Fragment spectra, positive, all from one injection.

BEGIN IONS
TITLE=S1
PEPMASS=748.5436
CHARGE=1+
85.102 17 C6H13+
87.045 18 C4H7O2+
89.060 100 C4H9O2+
117.092 8 C6H13O2+
131.071 5 C6H11O3+
133.086 54 C6H13O3+
177.113 13 C8H17O4+
END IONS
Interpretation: [M+NH4]+ of C36H74O14; a weak lead is CCCCCCCCCCOCCOCCOCCOCCOCCOCCOCCOCCOCCOCCOCCOCCOCCO or something close to it. Class: Organooxygen compounds. Observed at 5.9 min.
Ranked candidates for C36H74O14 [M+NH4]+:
  CCCCCCCCCCOCCOCCOCCOCCOCCOCCOCCOCCOCCOCCOCCOCCOCCO: 0.59
  other: 0.41

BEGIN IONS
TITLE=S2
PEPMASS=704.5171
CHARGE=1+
85.102 17 C6H13+
87.045 13 C4H7O2+
89.060 100 C4H9O2+
117.091 6 C6H13O2+
133.086 54 C6H13O3+
177.113 14 C8H17O4+
END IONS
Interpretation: [M+NH4]+ of C34H70O13; a weak lead is CCCCCCCCCCOCCOCCOCCOCCOCCOCCOCCOCCOCCOCCOCCOCCO or something close to it. Observed at 5.9 min.
Ranked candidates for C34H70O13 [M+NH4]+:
  CCCCCCCCCCOCCOCCOCCOCCOCCOCCOCCOCCOCCOCCOCCOCCO: 0.54
  other: 0.46

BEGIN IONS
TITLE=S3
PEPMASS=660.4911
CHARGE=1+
85.102 17 C6H13+
87.045 10 C4H7O2+
89.060 100 C4H9O2+
117.091 6 C6H13O2+
133.086 57 C6H13O3+
177.113 15 C8H17O4+
221.138 4 C10H21O5+
503.306 4
END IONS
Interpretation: [M+NH4]+ of C32H66O12; a weak lead is CCCCCCCCCCOCCOCCOCCOCCOCCOCCOCCOCCOCCOCCOCCO or something close to it. Observed at 5.9 min.
Ranked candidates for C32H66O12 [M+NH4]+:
  CCCCCCCCCCOCCOCCOCCOCCOCCOCCOCCOCCOCCOCCOCCO: 0.60
  other: 0.40

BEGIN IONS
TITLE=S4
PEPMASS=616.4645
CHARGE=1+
85.102 18 C6H13+
87.045 8 C4H7O2+
89.060 100 C4H9O2+
117.092 5 C6H13O2+
133.086 64 C6H13O3+
177.113 16 C8H17O4+
459.281 5 C20H43O11+
599.434 4
END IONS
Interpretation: [M+NH4]+ of C30H62O11; a weak lead is CCCCCCCCCCOCCOCCOCCOCCOCCOCCOCCOCCOCCOCCO or something close to it. Observed at 5.9 min.
Ranked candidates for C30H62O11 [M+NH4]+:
  CCCCCCCCCCOCCOCCOCCOCCOCCOCCOCCOCCOCCOCCO: 0.61
  other: 0.39

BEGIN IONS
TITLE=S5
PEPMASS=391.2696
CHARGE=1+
83.050 4 C5H7O+
89.061 15 C4H9O2+
111.044 12 C6H7O2+
145.123 5 C8H17O2+
149.024 100 C8H5O3+
155.071 54 C8H11O3+
157.086 4 C8H13O3+
163.134 8 C8H19O3+
167.034 6 C8H7O4+
173.081 6 C8H13O4+
273.172 4 C14H25O5+
END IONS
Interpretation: Tentative composition C20H39O7+. Observed at 6.3 min.

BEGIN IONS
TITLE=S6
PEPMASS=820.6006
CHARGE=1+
85.102 14 C6H13+
87.045 13 C4H7O2+
89.060 100 C4H9O2+
117.092 12 C6H13O2+
133.086 51 C6H13O3+
177.113 14 C8H17O4+
257.249 4 C16H33O2+
END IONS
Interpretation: [M+NH4]+ of C40H82O15; a weak lead is CCCCCCCCCCCCOCCOCCOCCOCCOCCOCCOCCOCCOCCOCCOCCOCCOCCOCCO or something close to it. Observed at 6.9 min.
Ranked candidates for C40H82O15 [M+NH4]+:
  CCCCCCCCCCCCOCCOCCOCCOCCOCCOCCOCCOCCOCCOCCOCCOCCOCCOCCO: 0.56
  other: 0.44

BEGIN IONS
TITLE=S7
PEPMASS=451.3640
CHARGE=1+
85.102 14 C6H13+
89.060 100
133.086 34
177.113 6
END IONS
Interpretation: [M+H]+ of C24H50O7; a weak lead is Hexaethylene glycol monododecyl ether, CCCCCCCCCCCCOCCOCCOCCOCCOCCOCCO or something close to it. Class: Organooxygen compounds. Observed at 7.2 min.
Ranked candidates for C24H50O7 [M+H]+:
  Hexaethylene glycol monododecyl ether, CCCCCCCCCCCCOCCOCCOCCOCCOCCOCCO: 0.55
  other: 0.45

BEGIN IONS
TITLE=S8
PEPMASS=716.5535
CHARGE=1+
83.086 4 C6H11+
85.102 14 C6H13+
87.045 10 C4H7O2+
89.060 100 C4H9O2+
97.102 5 C7H13+
117.091 10 C6H13O2+
133.086 49 C6H13O3+
177.113 12 C8H17O4+
285.279 5 C18H37O2+
329.307 4 C20H41O3+
END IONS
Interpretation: [M+NH4]+ of C36H74O12; a weak lead is CCCCCCCCCCCCCCOCCOCCOCCOCCOCCOCCOCCOCCOCCOCCOCCO or something close to it. Observed at 8.2 min.
Ranked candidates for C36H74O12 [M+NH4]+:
  CCCCCCCCCCCCCCOCCOCCOCCOCCOCCOCCOCCOCCOCCOCCOCCO: 0.69
  other: 0.31

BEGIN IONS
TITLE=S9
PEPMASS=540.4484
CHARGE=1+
85.102 17 C6H13+
87.045 4 C4H7O2+
89.060 100
97.102 6 C7H13+
117.092 5 C6H13O2+
133.086 57
177.113 15
200.953 10
285.280 6 C18H37O2+
327.202 8 C14H31O8+
523.423 10 C28H59O8+ (loss of NH3)
END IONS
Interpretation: [M+NH4]+ of C28H58O8; a weak lead is CCCCCCCCCCCCCCOCCOCCOCCOCCOCCOCCOCCO or something close to it. Observed at 8.5 min.
Ranked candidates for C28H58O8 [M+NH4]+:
  CCCCCCCCCCCCCCOCCOCCOCCOCCOCCOCCOCCO: 0.52
  other: 0.48

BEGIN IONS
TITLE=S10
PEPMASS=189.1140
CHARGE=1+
78.931 3
102.955 2
106.905 3
107.061 24 C6H7N2+ (loss of C4H6N2)
109.077 3 C6H9N2+ (loss of C4H4N2)
118.950 13
119.958 7
120.965 13
121.076 3 C7H9N2+ (loss of C3H4N2)
121.973 15
131.061 2 C8H7N2+ (loss of C2H6N2)
136.960 4
143.981 3
147.931 3
148.087 46 C8H10N3+ (loss of C2H3N)
149.071 3
149.094 5 C8H11N3+•
162.103 6 C9H12N3+ (loss of HCN)
165.963 3
172.087 25 C10H10N3+ (loss of NH3)
189.114 100 precursor
END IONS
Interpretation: Ion formula C10H13N4+; adduct and structure open. This scan alone may not settle the call. Observed at 12.8 min.

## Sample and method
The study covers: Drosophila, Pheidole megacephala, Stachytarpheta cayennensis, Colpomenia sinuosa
Acquired on: Q Exactive
Preparation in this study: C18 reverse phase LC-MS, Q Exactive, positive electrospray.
Extract: methanol-water (7:3)
Method: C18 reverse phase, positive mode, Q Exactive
Latitude and longitude as deposited: 21.62 N, 158.01 W
Data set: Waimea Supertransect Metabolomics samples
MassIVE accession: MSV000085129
